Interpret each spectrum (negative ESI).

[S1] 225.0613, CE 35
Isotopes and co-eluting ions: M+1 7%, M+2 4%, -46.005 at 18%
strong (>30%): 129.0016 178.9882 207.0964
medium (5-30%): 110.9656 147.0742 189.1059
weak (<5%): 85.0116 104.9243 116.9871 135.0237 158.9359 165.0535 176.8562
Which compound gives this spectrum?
Tentative composition C7H13O8-. This scan alone may not settle the call. Some main peaks are unassigned, so the spectrum may be mixed. It comes off at 12.3 min.

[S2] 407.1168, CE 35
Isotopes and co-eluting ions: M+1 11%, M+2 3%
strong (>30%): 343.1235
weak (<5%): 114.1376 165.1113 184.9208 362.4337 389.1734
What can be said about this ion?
Formula candidates: C20H23O7S- 0.33. It comes off at 12.5 min.

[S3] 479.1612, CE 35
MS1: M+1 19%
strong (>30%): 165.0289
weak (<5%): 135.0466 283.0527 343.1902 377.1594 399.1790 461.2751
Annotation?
Formula candidates: C24H26F3N2O3S- 0.65. If right, neutral C24H27F3N2O3S, [M-H]-. Under C24H26F3N2O3S-: peaks explained: 165.0289 C5H4F3N2O-, 135.0466 C5H8FO3-. It comes off at 12.6 min.

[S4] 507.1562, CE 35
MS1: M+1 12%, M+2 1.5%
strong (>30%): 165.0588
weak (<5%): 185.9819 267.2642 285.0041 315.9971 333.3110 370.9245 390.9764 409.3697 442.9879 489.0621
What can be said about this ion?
Formula candidates: C28H25F2N2O3S- 0.40. It comes off at 12.7 min.

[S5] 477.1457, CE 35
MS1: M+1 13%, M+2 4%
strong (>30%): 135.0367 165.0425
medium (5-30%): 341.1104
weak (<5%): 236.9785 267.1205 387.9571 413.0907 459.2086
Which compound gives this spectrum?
Formula candidates: C24H24F3N2O3S- 0.64. If right, neutral C24H25F3N2O3S, [M-H]-. It comes off at 12.8 min.

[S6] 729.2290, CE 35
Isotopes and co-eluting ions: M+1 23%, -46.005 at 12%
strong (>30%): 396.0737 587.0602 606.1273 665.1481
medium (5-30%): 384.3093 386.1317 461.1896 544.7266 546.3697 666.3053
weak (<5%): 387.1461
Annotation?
Formula candidates: C26H41N4O20- 0.29; C38H37N2O13- 0.17. It comes off at 12.9 min.

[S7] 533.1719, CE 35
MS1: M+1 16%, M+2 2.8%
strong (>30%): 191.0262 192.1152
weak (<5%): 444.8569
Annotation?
Tentative composition C19H33O17-. This scan alone may not settle the call. Some main peaks are unassigned, so the spectrum may be mixed. It comes off at 13.1 min.

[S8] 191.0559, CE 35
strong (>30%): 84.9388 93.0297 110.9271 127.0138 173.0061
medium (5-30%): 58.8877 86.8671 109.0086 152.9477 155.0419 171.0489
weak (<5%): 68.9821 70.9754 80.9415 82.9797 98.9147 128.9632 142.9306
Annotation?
Tentative composition C7H11O6-. Some main peaks are unassigned, so the spectrum may be mixed. The spectrum may be mixed. It comes off at 13.1 min.

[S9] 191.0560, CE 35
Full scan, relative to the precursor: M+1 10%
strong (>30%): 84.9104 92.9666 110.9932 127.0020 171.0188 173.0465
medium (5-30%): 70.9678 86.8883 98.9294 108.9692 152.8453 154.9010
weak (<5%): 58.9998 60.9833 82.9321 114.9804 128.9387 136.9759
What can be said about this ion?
Ion C7H11O6-, likely [M-H]- of C7H12O6; structure open. Some main peaks are unassigned, so the spectrum may be mixed. It comes off at 13.2 min.

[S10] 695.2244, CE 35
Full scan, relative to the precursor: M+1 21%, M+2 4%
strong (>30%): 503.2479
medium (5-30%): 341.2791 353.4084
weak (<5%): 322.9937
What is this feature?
Tentative composition C25H43O22-. This scan alone may not settle the call. Estimated probability 0.71. It comes off at 13.3 min.

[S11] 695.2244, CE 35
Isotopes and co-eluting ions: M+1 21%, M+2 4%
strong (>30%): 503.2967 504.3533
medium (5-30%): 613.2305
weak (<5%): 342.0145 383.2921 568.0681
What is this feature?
Tentative composition C25H43O22-. This scan alone may not settle the call. Some main peaks are unassigned, so the spectrum may be mixed. It comes off at 13.3 min.

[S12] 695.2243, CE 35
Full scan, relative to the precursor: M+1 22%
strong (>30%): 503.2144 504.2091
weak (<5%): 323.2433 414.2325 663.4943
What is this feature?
Tentative composition C25H43O22-. This scan alone may not settle the call. Estimated probability 0.71. It comes off at 13.4 min.
Peaks:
- m/z 503.2144 C23H35O12-

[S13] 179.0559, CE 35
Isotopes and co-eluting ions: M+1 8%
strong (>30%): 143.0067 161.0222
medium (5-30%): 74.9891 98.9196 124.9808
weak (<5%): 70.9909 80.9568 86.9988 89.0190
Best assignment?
Tentative composition C6H11O6-. This scan alone may not settle the call. Some main peaks are unassigned, so the spectrum may be mixed. It comes off at 13.6 min.

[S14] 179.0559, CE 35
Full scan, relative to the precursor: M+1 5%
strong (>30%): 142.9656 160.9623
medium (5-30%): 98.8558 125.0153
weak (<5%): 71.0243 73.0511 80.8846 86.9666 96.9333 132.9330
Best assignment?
Tentative composition C6H11O6-. Some main peaks are unassigned, so the spectrum may be mixed. It comes off at 13.6 min.

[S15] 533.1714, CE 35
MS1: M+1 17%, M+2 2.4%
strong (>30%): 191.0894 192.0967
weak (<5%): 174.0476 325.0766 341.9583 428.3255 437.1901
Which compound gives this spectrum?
Tentative composition C19H33O17-. This scan alone may not settle the call. Some main peaks are unassigned, so the spectrum may be mixed. It comes off at 13.7 min.

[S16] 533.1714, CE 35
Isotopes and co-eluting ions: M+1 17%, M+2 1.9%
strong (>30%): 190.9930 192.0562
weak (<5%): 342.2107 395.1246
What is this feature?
Tentative composition C19H33O17-. This scan alone may not settle the call. Some main peaks are unassigned, so the spectrum may be mixed. It comes off at 13.7 min.

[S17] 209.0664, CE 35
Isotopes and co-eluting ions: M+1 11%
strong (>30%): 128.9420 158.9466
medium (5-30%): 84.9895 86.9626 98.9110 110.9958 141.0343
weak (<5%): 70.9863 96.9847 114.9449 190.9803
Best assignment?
Tentative composition C7H13O7-. Another ion of the same compound would help confirm this. Some main peaks are unassigned, so the spectrum may be mixed. It comes off at 13.7 min.

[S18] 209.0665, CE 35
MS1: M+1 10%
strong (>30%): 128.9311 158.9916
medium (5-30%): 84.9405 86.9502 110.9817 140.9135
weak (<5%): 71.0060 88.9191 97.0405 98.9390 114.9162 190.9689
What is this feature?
Tentative composition C7H13O7-. This scan alone may not settle the call. Some main peaks are unassigned, so the spectrum may be mixed. It comes off at 13.7 min.

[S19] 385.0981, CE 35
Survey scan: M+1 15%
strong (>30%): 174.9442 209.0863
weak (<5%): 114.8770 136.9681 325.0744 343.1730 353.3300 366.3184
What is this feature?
Tentative composition C13H21O13-. This scan alone may not settle the call. Some main peaks are unassigned, so the spectrum may be mixed. It comes off at 13.9 min.

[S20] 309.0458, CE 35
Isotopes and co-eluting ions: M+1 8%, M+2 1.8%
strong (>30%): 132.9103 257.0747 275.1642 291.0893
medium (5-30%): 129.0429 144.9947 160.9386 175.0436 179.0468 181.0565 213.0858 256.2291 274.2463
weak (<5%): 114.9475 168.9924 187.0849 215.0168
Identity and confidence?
Likely inorganic or metal-containing ion. This scan alone may not settle the call. Estimated probability 0.78. It comes off at 13.9 min.

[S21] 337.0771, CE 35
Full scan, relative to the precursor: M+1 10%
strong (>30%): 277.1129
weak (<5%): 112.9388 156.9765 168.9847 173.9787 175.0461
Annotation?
Ion formula C12H17O11-; adduct and structure open. This scan alone may not settle the call. Some main peaks are unassigned, so the spectrum may be mixed. It comes off at 13.9 min.

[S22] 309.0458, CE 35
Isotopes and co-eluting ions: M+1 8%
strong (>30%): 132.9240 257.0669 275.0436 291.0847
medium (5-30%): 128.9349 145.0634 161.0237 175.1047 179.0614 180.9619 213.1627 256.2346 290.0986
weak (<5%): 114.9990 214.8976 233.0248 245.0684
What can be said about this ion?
Likely inorganic or metal-containing ion. This scan alone may not settle the call. Estimated probability 0.78. It comes off at 13.9 min.

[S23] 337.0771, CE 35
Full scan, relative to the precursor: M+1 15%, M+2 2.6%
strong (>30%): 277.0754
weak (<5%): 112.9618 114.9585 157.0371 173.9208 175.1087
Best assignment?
Ion formula C12H17O11-; adduct and structure open. This scan alone may not settle the call. It comes off at 13.9 min.

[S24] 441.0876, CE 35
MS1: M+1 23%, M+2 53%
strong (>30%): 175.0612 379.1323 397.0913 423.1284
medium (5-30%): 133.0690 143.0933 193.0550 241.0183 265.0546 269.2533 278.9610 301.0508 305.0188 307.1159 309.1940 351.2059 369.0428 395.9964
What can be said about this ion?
Mass differences fit C6H8O6 to 265.0546. It comes off at 14.1 min.

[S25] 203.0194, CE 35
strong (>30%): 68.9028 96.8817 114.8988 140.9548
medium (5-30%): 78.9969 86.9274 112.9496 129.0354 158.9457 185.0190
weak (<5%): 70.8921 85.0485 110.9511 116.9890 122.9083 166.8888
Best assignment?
Likely inorganic or metal-containing ion. Estimated probability 0.65. The spectrum may be mixed. It comes off at 14.2 min.

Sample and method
Listed for the study as a whole: Petroselinum crispum, blank sample
Instrument: LTQ-FT (Thermo Fisher Scientific)
This injection: organism: Petroselinum crispum; tissue: shoot; cultivar: Paramount; treatment: cultivation shelf grown, 15N labeled
Title: LC-MS analysis of parsley
